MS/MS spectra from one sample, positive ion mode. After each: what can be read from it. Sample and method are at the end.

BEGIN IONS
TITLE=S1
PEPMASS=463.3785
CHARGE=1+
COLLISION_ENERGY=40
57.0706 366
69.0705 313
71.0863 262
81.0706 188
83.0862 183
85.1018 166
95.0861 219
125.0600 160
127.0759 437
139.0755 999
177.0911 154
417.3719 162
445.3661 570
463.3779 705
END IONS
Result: Likely formula C29H50O4 ([M+H]+, ion C29H51O4+). (p = 0.86). Retention time: 674 s.
Peak formulas, by exact mass: 57.0706 = C4H9+; 69.0705 = C5H9+; 71.0863 = C5H11+; 81.0706 = C6H9+; 83.0862 = C6H11+; 85.1018 = C6H13+; 95.0861 = C7H11+; 125.0600 = C7H9O2+; 127.0759 = C7H11O2+; 139.0755 = C8H11O2+; 177.0911 = C11H13O2+; 463.3779 = C29H51O4+ (precursor)
Possible structures for C29H50O4 [M+H]+ (probability): Alpha-Tocospiro A, CC(=O)C1(O)C(C)=C(C)C(=O)C12CCC(C)(CCCC(C)CCCC(C)CCCC(C)C)O2 15%; CC(=O)C12OC(C)(CCCC(C)CCCC(C)CCCC(C)C)CCC1(O)C(=O)C(C)=C2C 9%; CC1=C(CCC(C)(O)CCCC(C)CCCC(C)CCCC(C)C)C(=O)C2(C)OC2(C)C1=O 5%; CC1=C(C)C(=O)C2(C)OC(C)(CCCC(C)CCCC(C)CCCC(C)C)CCC2(O)C1=O 4%; CC1=C(C)C(=O)C2(CCC(C)(O)CCCC(C)CCCC(C)CCCC(C)C)OC2(C)C1=O 4%; something else 63%

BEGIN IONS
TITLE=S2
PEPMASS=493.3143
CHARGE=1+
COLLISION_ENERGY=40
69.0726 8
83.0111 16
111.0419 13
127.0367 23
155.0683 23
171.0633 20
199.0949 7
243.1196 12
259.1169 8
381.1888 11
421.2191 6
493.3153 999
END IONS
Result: Tentatively CC(C)(C)CC(C)(C)c1ccc(OCCOCCOCCOCCOCCOCCO)cc1 or a related isomer (C26H46O7, [M+Na]+). (p = 0.52). Retention time: 677 s.
Peak formulas, by exact mass: 83.0111 = C2H4NaO2+; 111.0419 = C4H8NaO2+; 127.0367 = C4H8NaO3+; 155.0683 = C6H12NaO3+; 171.0633 = C6H12NaO4+; 199.0949 = C8H16NaO4+; 259.1169 = C10H20NaO6+; 381.1888 = C18H30NaO7+; 493.3153 = C26H46NaO7+ (precursor)
Possible structures for C26H46O7 [M+Na]+ (probability): CC(C)(C)CC(C)(C)c1ccc(OCCOCCOCCOCCOCCOCCO)cc1 43%; something else 57%

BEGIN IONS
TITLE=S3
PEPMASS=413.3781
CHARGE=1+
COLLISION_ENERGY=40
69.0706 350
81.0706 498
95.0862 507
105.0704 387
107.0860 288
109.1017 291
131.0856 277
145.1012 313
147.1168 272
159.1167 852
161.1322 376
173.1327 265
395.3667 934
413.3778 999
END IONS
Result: The ion is C29H49O+. Likely class: Steroids and steroid derivatives. (p = 1.00). Retention time: 704 s.
Peak formulas, by exact mass: 69.0706 = C5H9+; 81.0706 = C6H9+; 95.0862 = C7H11+; 105.0704 = C8H9+; 107.0860 = C8H11+; 109.1017 = C8H13+; 131.0856 = C10H11+; 145.1012 = C11H13+; 147.1168 = C11H15+; 159.1167 = C12H15+; 161.1322 = C12H17+; 173.1327 = C13H17+; 413.3778 = C29H49O+ (precursor)

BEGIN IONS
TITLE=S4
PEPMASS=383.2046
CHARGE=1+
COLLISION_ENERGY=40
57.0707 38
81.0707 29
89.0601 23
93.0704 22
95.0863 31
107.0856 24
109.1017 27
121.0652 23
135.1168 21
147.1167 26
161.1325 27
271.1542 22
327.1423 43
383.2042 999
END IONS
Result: Best ion formula, uncertain: C16H27N6O5+. This spectrum alone may not be enough to confirm it. (p = 0.75). Retention time: 716 s.
Peak formulas, by exact mass: 57.0707 = C4H9+; 81.0707 = C6H9+; 89.0601 = C4H9O2+; 93.0704 = C7H9+; 95.0863 = C7H11+; 107.0856 = C8H11+; 109.1017 = C8H13+; 121.0652 = C8H9O+; 135.1168 = C10H15+; 147.1167 = C11H15+; 161.1325 = C12H17+; 327.1423 = C12H19N6O5+ (loss of C4H8); 383.2042 = C16H27N6O5+ (precursor)

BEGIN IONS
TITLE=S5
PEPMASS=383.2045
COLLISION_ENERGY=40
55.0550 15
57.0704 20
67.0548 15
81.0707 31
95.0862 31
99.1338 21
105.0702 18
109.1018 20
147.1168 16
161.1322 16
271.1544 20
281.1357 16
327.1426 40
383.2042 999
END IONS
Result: Best ion formula, uncertain: C16H27N6O5+. This spectrum alone may not be enough to confirm it. (p = 0.78). Retention time: 737 s.
Peak formulas, by exact mass: 55.0550 = C4H7+; 57.0704 = C4H9+; 67.0548 = C5H7+; 81.0707 = C6H9+; 95.0862 = C7H11+; 105.0702 = C8H9+; 109.1018 = C8H13+; 147.1168 = C11H15+; 161.1322 = C12H17+; 281.1357 = C11H17N6O3+; 327.1426 = C12H19N6O5+ (loss of C4H8); 383.2042 = C16H27N6O5+ (precursor)

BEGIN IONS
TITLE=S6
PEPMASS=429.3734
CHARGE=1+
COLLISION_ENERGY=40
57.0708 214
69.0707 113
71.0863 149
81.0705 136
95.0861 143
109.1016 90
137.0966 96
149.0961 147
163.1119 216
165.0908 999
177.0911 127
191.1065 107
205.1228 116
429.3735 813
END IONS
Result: Best ion formula, uncertain: C29H49O2+. (p = 0.60). Retention time: 757 s.
Peak formulas, by exact mass: 57.0708 = C4H9+; 69.0707 = C5H9+; 71.0863 = C5H11+; 81.0705 = C6H9+; 95.0861 = C7H11+; 109.1016 = C8H13+; 137.0966 = C9H13O+; 149.0961 = C10H13O+; 163.1119 = C11H15O+; 165.0908 = C10H13O2+; 177.0911 = C11H13O2+; 191.1065 = C12H15O2+; 205.1228 = C13H17O2+; 429.3735 = C29H49O2+ (precursor)
Possible structures (probability): Cc1c(C)c2c(c(C)c1O)C=CC(C)(CCCC(C)CCCC(C)CCCC(C)C)O2 as [M+H]+ 20%; Tocopherylquinone, CC1=C(C)C(=O)C(CCC(C)(O)CCCC(C)CCCC(C)CCCC(C)C)=C(C)C1=O as [M+H-H2O]+ 6%; Cc1c(C)c2c(c(C)c1O)CCC(C)(CCCC(C)CCCC(C)CCCC(C)(C)O)O2 as [M+H-H2O]+ 4%; something else 70%

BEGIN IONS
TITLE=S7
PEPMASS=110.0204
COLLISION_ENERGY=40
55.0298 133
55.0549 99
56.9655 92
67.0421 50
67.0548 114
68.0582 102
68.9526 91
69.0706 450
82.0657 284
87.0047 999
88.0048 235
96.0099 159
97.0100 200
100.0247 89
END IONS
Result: Likely magnesium adduct ion: MgC2H4N3O+. This scan alone may not settle the call. (p = 0.89). Retention time: 810 s.

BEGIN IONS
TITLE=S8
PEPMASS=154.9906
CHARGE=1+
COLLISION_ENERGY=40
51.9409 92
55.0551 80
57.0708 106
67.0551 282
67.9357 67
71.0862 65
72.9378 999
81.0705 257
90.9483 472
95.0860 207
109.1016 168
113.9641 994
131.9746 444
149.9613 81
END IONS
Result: Likely iron adduct ion: FeC4H7N2O+. (p = 0.94). Retention time: 850 s.

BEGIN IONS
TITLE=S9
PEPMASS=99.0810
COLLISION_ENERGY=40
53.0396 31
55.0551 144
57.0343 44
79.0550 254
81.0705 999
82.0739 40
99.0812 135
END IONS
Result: Likely formula C6H10O ([M+H]+, ion C6H11O+). (p = 0.79). Retention time: 859 s.
Peak formulas, by exact mass: 55.0551 = C4H7+ (loss of C2H4O); 57.0343 = C3H5O+ (loss of C3H6); 81.0705 = C6H9+ (loss of H2O); 99.0812 = C6H11O+ (precursor)
Possible structures for C6H10O [M+H]+ (probability): Cyclohexanone, O=C1CCCCC1 13%; 3-methylcyclopentanone, CC1CCC(=O)C1 8%; 4-hexen-3-one, CC=CC(=O)CC 7%; something else 72%

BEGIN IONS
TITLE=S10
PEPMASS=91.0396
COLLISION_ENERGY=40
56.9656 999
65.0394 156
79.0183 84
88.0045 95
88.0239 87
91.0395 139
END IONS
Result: Unassigned. The spectrum may be mixed. Retention time: 892 s.

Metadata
Species: Mus musculus
Mass spectrometer: ABI Sciex 5600 TripleTOF
Preparation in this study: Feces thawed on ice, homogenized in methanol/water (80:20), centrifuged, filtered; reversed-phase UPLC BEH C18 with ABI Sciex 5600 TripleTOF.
Material: Feces
Treatment: ovariectomy plus saline injection
Run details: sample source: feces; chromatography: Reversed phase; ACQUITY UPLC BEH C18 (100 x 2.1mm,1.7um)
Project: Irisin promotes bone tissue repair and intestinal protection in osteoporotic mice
